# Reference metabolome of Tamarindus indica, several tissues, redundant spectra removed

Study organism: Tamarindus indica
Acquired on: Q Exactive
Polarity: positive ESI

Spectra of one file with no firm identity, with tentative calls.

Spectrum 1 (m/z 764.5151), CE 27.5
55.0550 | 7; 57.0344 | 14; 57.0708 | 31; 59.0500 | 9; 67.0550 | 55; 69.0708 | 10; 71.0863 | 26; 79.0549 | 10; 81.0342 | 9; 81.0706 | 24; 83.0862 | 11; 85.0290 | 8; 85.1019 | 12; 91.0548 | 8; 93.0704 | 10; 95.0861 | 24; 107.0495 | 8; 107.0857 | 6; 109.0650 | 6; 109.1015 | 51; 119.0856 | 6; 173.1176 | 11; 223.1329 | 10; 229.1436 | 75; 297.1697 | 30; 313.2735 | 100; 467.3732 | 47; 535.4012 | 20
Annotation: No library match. No formula scored well. By mass alone: 173.1176 C9H17O3+, 119.0856 C9H11+, 109.1015 C8H13+, 109.0650 C7H9O+, 107.0857 C8H11+, 107.0495 C7H7O+, 95.0861 C7H11+, 93.0704 C7H9+, 91.0548 C7H7+, 85.0290 C4H5O2+.

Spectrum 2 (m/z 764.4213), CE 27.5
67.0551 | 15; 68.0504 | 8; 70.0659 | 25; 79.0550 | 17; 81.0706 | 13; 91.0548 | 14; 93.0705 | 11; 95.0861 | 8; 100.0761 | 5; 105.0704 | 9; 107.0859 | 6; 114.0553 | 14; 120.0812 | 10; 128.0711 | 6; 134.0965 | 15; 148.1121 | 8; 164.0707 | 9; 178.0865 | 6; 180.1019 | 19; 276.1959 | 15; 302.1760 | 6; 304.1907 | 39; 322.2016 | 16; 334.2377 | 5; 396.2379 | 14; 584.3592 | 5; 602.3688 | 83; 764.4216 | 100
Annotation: Ion formula probably C40H62NO13+. Estimated probability 0.57.
Fragment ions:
  67.0551: C5H7+
  79.0550: C6H7+
  81.0706: C6H9+
  91.0548: C7H7+
  93.0705: C7H9+
  95.0861: C7H11+
  105.0704: C8H9+
  107.0859: C8H11+
  164.0707: C9H10NO2+
  178.0865: C10H12NO2+
  180.1019: C10H14NO2+
  276.1959: C17H26NO2+
  302.1760: C18H24NO3+
  304.1907: C18H26NO3+
  322.2016: C18H28NO4+
  334.2377: C20H32NO3+
  396.2379: C21H34NO6+
  584.3592: C34H50NO7+
  602.3688: C34H52NO8+
  764.4216: C40H62NO13+ precursor

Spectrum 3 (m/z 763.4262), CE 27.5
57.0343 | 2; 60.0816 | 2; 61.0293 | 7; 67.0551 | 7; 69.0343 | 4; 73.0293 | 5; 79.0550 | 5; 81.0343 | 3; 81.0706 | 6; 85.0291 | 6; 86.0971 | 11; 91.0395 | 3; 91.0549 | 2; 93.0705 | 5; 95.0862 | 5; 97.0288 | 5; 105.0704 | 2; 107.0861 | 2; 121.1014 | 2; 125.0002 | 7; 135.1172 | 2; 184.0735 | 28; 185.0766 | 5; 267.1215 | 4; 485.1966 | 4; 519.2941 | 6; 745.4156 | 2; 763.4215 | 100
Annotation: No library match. No formula scored well. By mass alone: 135.1172 C10H15+, 121.1014 C9H13+, 107.0861 C8H11+, 105.0704 C8H9+, 97.0288 C5H5O2+, 93.0705 C7H9+, 91.0395 C3H7O3+.

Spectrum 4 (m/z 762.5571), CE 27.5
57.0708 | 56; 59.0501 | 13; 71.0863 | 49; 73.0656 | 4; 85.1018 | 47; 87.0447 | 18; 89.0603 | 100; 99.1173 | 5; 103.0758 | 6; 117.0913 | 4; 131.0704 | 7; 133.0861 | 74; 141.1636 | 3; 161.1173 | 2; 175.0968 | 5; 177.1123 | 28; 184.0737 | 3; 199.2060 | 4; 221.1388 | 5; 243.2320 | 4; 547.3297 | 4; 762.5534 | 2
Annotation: Likely formula C37H76O14 ([M+NH4]+, ion C37H80NO14+). Likely class: Organooxygen compounds. Estimated probability 0.87.
Ranked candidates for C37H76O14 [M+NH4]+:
  CCCCCCCCCCCOCCOCCOCCOCCOCCOCCOCCOCCOCCOCCOCCOCCOCCO 0.46
  not listed 0.54
Fragment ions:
  57.0708: C4H9+
  59.0501: C3H7O+
  71.0863: C5H11+
  73.0656: C4H9O+
  85.1018: C6H13+
  87.0447: C4H7O2+
  89.0603: C4H9O2+
  99.1173: C7H15+
  103.0758: C5H11O2+
  117.0913: C6H13O2+
  131.0704: C6H11O3+
  133.0861: C6H13O3+
  175.0968: C8H15O4+
  177.1123: C8H17O4+
  199.2060: C13H27O+
  221.1388: C10H21O5+
  243.2320: C15H31O2+
  762.5534: C37H80NO14+ precursor

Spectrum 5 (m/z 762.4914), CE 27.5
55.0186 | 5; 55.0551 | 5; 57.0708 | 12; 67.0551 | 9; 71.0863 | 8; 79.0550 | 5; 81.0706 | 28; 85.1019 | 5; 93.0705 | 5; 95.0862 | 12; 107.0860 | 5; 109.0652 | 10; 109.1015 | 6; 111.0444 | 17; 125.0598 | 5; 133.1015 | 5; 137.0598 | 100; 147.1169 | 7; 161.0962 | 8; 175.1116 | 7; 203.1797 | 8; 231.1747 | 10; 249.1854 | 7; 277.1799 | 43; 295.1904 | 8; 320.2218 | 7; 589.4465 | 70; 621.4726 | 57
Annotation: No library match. No formula scored well. Neutral losses: C2H8NO4P to 621.4726. By mass alone: 147.1169 C11H15+, 137.0598 C8H9O2+, 111.0444 C6H7O2+, 109.1015 C8H13+, 109.0652 C7H9O+.

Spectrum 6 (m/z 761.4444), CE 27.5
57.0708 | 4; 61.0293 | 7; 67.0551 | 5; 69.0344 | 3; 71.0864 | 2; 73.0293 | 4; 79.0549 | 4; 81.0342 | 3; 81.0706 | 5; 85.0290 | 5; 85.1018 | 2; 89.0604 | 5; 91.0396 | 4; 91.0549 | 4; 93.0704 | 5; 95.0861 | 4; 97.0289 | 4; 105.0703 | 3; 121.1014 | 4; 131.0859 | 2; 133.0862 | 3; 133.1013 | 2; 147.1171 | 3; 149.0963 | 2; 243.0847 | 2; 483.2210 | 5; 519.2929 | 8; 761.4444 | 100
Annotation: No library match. No formula scored well. By mass alone: 149.0963 C10H13O+, 147.1171 C11H15+, 133.1013 C10H13+, 133.0862 C6H13O3+, 131.0859 C10H11+, 121.1014 C9H13+, 105.0703 C8H9+, 97.0289 C5H5O2+, 95.0861 C7H11+, 93.0704 C7H9+, 85.1018 C6H13+, 85.0290 C4H5O2+.

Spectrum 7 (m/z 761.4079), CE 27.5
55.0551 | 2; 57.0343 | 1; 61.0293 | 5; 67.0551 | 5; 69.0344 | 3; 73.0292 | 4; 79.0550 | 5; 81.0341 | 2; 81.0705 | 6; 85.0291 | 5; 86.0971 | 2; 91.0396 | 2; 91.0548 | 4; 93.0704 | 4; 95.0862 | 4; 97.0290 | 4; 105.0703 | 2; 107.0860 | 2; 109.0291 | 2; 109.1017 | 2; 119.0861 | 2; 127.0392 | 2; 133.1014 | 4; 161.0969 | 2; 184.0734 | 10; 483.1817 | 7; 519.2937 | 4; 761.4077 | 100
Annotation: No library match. No formula scored well. By mass alone: 133.1014 C10H13+, 127.0392 C6H7O3+, 119.0861 C9H11+, 109.1017 C8H13+, 107.0860 C8H11+, 105.0703 C8H9+, 97.0290 C5H5O2+, 93.0704 C7H9+, 91.0396 C3H7O3+.

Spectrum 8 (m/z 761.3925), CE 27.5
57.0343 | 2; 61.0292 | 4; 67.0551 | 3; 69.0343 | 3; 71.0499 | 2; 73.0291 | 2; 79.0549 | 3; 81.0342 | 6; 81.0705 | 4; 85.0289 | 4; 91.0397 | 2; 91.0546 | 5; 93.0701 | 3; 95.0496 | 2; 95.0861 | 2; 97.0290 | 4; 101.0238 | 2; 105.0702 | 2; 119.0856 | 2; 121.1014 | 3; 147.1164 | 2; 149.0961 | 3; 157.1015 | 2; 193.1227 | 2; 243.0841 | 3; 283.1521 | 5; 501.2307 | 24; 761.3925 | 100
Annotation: Likely formula C35H62O16 ([M+Na]+, ion C35H62NaO16+). Estimated probability 0.75.
Fragment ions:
  57.0343: C3H5O+
  61.0292: C2H5O2+
  67.0551: C5H7+
  69.0343: C4H5O+
  71.0499: C4H7O+
  73.0291: C3H5O2+
  79.0549: C6H7+
  81.0342: C5H5O+
  81.0705: C6H9+
  85.0289: C4H5O2+
  91.0397: C3H7O3+
  91.0546: C7H7+
  93.0701: C7H9+
  95.0496: C6H7O+
  95.0861: C7H11+
  97.0290: C5H5O2+
  101.0238: C4H5O3+
  105.0702: C8H9+
  119.0856: C9H11+
  121.1014: C9H13+
  147.1164: C11H15+
  149.0961: C10H13O+
  157.1015: C12H13+
  193.1227: C12H17O2+
  243.0841: C9H16NaO6+
  283.1521: C13H24NaO5+
  501.2307: C22H38NaO11+
  761.3925: C35H62NaO16+ precursor

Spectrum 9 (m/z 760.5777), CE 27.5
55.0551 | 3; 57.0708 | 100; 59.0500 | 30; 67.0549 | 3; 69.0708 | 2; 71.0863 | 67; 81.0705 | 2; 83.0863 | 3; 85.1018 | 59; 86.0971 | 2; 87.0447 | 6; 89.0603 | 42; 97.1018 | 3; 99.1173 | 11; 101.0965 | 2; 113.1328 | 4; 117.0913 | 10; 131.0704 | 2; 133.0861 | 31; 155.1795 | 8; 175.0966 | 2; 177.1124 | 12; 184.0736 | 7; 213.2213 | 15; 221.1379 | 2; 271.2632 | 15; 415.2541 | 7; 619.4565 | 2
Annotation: Likely formula C38H78O13 ([M+NH4]+, ion C38H82NO13+). Estimated probability 0.76.
Ranked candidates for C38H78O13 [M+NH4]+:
  CCCCCCCCCCOCC(C)OCC(C)OCC(C)OCC(C)OCCOCCOCCOCCOCCOCCOCCOCCO (in silico) 0.21
  not listed 0.79
Fragment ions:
  57.0708: C4H9+
  59.0500: C3H7O+
  71.0863: C5H11+
  85.1018: C6H13+
  87.0447: C4H7O2+
  89.0603: C4H9O2+
  99.1173: C7H15+
  113.1328: C8H17+
  117.0913: C6H13O2+
  133.0861: C6H13O3+
  155.1795: C11H23+
  177.1124: C8H17O4+
  213.2213: C14H29O+
  271.2632: C17H35O2+
  415.2541: C18H39O10+

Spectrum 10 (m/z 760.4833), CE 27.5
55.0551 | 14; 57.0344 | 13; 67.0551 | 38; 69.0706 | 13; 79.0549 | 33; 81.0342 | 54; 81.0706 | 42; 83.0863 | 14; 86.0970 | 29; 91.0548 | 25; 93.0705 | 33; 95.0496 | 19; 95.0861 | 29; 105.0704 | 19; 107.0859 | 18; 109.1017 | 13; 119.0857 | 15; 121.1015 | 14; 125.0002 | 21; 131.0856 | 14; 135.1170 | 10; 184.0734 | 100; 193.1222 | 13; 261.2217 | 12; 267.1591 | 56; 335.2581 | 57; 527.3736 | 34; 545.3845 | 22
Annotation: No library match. No formula scored well. By mass alone: 135.1170 C10H15+, 131.0856 C10H11+, 121.1015 C9H13+, 119.0857 C9H11+, 109.1017 C8H13+, 107.0859 C8H11+, 105.0704 C8H9+, 95.0861 C7H11+, 95.0496 C6H7O+, 93.0705 C7H9+, 91.0548 C7H7+, 86.0970 C5H12N+.

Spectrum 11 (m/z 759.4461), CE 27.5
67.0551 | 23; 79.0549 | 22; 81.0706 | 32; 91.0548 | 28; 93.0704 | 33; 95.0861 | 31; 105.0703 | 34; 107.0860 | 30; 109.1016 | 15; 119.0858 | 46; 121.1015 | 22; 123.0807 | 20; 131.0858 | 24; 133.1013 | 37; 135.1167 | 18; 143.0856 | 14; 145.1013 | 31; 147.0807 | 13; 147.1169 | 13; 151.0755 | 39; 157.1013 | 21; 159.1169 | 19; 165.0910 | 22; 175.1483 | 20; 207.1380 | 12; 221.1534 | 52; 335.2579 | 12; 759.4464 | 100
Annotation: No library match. Ranked ion formulas (unconfirmed): C46H63O9+ (86% of fragment height). By mass alone: 159.1169 C12H15+, 157.1013 C12H13+, 151.0755 C9H11O2+, 147.1169 C11H15+, 145.1013 C11H13+, 143.0856 C11H11+, 135.1167 C10H15+, 133.1013 C10H13+, 131.0858 C10H11+, 123.0807 C8H11O+, 121.1015 C9H13+, 119.0858 C9H11+, 109.1016 C8H13+, 107.0860 C8H11+, 105.0703 C8H9+, 95.0861 C7H11+, 93.0704 C7H9+, 91.0548 C7H7+.

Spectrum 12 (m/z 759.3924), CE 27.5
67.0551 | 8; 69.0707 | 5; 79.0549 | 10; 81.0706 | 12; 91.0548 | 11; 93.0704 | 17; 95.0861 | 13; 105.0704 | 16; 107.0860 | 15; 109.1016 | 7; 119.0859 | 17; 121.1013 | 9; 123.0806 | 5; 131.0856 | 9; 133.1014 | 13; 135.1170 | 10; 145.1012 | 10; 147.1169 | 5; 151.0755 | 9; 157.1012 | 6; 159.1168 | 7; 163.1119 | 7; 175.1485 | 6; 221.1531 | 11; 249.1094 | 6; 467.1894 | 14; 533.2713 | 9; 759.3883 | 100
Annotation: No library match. Ranked ion formulas (unconfirmed): C39H60NaO13+ (81% of fragment height). By mass alone: 163.1119 C11H15O+, 159.1168 C12H15+, 157.1012 C12H13+, 151.0755 C9H11O2+, 147.1169 C11H15+, 145.1012 C11H13+, 135.1170 C10H15+, 133.1014 C10H13+, 131.0856 C10H11+, 123.0806 C8H11O+, 121.1013 C9H13+, 119.0859 C9H11+, 109.1016 C8H13+, 107.0860 C8H11+, 105.0704 C8H9+, 95.0861 C7H11+, 93.0704 C7H9+, 91.0548 C7H7+.

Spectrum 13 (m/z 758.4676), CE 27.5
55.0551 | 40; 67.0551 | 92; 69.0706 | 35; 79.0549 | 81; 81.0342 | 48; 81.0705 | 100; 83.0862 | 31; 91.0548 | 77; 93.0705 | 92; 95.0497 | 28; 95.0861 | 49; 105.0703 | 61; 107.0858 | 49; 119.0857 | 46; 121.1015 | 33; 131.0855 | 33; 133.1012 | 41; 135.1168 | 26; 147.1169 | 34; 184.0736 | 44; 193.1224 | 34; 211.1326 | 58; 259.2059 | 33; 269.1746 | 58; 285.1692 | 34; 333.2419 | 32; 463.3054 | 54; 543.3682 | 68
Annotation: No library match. No formula scored well. By mass alone: 147.1169 C11H15+, 135.1168 C10H15+, 133.1012 C10H13+, 131.0855 C10H11+, 121.1015 C9H13+, 119.0857 C9H11+, 107.0858 C8H11+, 105.0703 C8H9+, 95.0861 C7H11+, 95.0497 C6H7O+, 93.0705 C7H9+, 91.0548 C7H7+.

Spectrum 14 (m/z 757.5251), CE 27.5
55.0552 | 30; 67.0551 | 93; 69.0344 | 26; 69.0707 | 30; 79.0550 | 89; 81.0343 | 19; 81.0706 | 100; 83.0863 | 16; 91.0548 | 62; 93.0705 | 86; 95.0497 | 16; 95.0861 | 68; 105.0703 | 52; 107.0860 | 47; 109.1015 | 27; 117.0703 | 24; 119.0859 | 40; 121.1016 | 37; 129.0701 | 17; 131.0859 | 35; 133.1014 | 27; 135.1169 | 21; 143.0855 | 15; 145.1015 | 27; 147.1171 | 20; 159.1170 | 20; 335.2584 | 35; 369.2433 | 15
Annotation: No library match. No formula scored well. By mass alone: 159.1170 C12H15+, 147.1171 C11H15+, 145.1015 C11H13+, 143.0855 C11H11+, 135.1169 C10H15+, 133.1014 C10H13+, 131.0859 C10H11+, 129.0701 C10H9+, 121.1016 C9H13+, 119.0859 C9H11+, 117.0703 C9H9+, 109.1015 C8H13+, 107.0860 C8H11+, 105.0703 C8H9+, 95.0861 C7H11+, 95.0497 C6H7O+, 91.0548 C7H7+.

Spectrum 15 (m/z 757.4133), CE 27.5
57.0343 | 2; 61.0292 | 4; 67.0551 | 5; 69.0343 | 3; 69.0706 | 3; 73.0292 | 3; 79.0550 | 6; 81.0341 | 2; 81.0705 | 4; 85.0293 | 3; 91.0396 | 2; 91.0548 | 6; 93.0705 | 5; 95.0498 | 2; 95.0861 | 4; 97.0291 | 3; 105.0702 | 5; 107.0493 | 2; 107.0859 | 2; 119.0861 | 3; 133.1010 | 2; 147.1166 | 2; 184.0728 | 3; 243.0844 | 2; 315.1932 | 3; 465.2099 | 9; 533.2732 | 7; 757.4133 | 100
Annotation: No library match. No formula scored well. By mass alone: 147.1166 C11H15+, 133.1010 C10H13+, 119.0861 C9H11+, 107.0859 C8H11+, 107.0493 C7H7O+, 105.0702 C8H9+, 95.0861 C7H11+.

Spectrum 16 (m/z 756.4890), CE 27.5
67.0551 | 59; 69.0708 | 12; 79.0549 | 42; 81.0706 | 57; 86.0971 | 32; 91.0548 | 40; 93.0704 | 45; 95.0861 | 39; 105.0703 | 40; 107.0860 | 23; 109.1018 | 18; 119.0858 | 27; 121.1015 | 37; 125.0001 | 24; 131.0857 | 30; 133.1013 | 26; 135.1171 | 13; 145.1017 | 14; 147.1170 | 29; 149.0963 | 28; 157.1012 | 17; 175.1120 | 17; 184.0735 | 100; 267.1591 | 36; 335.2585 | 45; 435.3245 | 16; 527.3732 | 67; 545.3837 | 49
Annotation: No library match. No formula scored well. By mass alone: 157.1012 C12H13+, 149.0963 C10H13O+, 147.1170 C11H15+, 145.1017 C11H13+, 135.1171 C10H15+, 133.1013 C10H13+, 131.0857 C10H11+, 121.1015 C9H13+, 119.0858 C9H11+, 109.1018 C8H13+, 107.0860 C8H11+, 105.0703 C8H9+, 95.0861 C7H11+, 93.0704 C7H9+, 91.0548 C7H7+.

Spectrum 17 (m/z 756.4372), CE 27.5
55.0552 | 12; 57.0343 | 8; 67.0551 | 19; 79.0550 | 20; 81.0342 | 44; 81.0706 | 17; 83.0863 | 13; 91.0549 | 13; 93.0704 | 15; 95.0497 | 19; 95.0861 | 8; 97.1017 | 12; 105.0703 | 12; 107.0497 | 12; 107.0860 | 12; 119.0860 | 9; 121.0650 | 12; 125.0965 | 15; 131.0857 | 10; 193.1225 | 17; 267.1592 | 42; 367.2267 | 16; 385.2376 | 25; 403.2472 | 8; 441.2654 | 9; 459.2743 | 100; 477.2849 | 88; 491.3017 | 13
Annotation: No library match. No formula scored well. By mass alone: 131.0857 C10H11+, 125.0965 C8H13O+, 121.0650 C8H9O+, 119.0860 C9H11+, 107.0860 C8H11+, 107.0497 C7H7O+, 105.0703 C8H9+, 97.1017 C7H13+, 95.0861 C7H11+, 95.0497 C6H7O+, 93.0704 C7H9+.

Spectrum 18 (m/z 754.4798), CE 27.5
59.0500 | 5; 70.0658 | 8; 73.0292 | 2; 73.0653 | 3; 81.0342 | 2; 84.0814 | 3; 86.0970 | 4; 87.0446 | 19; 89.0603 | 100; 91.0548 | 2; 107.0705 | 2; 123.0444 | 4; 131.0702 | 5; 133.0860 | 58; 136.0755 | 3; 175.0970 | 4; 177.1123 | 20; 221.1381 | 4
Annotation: [M+NH4]+ of C33H68O17; a weak lead is OCCCOCCOCCOCCOCCOCCOCCOCCOCCOCCOCCOCCOCCOCCOCCOCCO or something close to it. Estimated probability 0.51.
Ranked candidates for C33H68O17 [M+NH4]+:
  COCCOCCOCCOCCOCCOCCOCCOCCOCCOCCOCCOCCOCCOCCOCCOCCO 0.30
  OCCCOCCOCCOCCOCCOCCOCCOCCOCCOCCOCCOCCOCCOCCOCCOCCO 0.04
  not listed 0.66
Fragment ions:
  59.0500: C3H7O+
  87.0446: C4H7O2+
  89.0603: C4H9O2+
  123.0444: C7H7O2+
  131.0702: C6H11O3+
  133.0860: C6H13O3+
  175.0970: C8H15O4+
  177.1123: C8H17O4+

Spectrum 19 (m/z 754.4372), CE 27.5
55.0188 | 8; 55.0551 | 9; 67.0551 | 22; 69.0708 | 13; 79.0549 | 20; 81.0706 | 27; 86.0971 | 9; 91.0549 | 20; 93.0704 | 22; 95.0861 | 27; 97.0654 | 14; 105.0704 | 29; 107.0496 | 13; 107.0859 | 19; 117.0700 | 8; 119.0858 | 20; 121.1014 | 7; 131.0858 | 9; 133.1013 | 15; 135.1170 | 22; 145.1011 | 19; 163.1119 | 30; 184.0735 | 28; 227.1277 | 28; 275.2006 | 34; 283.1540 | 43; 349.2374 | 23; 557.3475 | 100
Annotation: Likely formula C39H60O13 ([M+NH4]+, ion C39H64NO13+). Estimated probability 0.80.
Fragment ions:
  55.0188: C3H3O+
  55.0551: C4H7+
  67.0551: C5H7+
  69.0708: C5H9+
  79.0549: C6H7+
  81.0706: C6H9+
  91.0549: C7H7+
  93.0704: C7H9+
  95.0861: C7H11+
  97.0654: C6H9O+
  105.0704: C8H9+
  107.0496: C7H7O+
  107.0859: C8H11+
  117.0700: C9H9+
  119.0858: C9H11+
  121.1014: C9H13+
  131.0858: C10H11+
  133.1013: C10H13+
  135.1170: C10H15+
  145.1011: C11H13+
  163.1119: C11H15O+
  184.0735: C9H12O4+•
  227.1277: C12H19O4+
  275.2006: C18H27O2+
  283.1540: C15H23O5+
  349.2374: C21H33O4+
  557.3475: C33H49O7+
